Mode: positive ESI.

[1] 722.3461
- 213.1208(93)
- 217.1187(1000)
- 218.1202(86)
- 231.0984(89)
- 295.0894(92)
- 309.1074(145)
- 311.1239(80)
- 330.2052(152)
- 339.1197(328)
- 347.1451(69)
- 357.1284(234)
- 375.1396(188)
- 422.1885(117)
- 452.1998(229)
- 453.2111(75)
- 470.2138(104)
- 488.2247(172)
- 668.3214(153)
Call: Mass differences fit 3 H2O to 668.3214. Candidate ion formulas, none certain: C42H48N3O8+ (96% of fragment height). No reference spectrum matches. Retention 2.7 min.

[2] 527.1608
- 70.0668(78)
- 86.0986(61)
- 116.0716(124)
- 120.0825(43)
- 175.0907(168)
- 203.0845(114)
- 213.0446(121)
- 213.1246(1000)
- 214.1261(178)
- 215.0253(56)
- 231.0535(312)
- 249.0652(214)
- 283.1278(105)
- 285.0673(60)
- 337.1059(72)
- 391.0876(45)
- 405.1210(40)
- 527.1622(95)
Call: Fragments with one fitting formula: 116.0716 C5H10NO2+, 86.0986 C5H12N+, 70.0668 C4H8N+. Formula: undetermined. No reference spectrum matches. Retention 3.0 min.

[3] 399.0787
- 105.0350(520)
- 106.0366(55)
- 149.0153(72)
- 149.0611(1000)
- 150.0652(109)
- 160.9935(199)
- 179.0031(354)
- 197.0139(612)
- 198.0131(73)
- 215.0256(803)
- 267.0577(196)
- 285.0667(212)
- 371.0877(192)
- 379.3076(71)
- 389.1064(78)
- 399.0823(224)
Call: Mass differences fit CO to 371.0877. Candidate ion formulas, none certain: C15H19N4O5S2+ (93% of fragment height). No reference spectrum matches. Retention 6.0 min.

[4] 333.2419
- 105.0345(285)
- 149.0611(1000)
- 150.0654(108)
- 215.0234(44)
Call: Best ion formula, uncertain: C21H33O3+. Estimated probability 0.74. Retention 8.1 min.
Annotated peaks: 149.0611 = C9H9O2+ loss of C12H24O | 105.0345 = C7H5O+

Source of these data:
Source: Homo sapiens
MS platform: maXis
Preparation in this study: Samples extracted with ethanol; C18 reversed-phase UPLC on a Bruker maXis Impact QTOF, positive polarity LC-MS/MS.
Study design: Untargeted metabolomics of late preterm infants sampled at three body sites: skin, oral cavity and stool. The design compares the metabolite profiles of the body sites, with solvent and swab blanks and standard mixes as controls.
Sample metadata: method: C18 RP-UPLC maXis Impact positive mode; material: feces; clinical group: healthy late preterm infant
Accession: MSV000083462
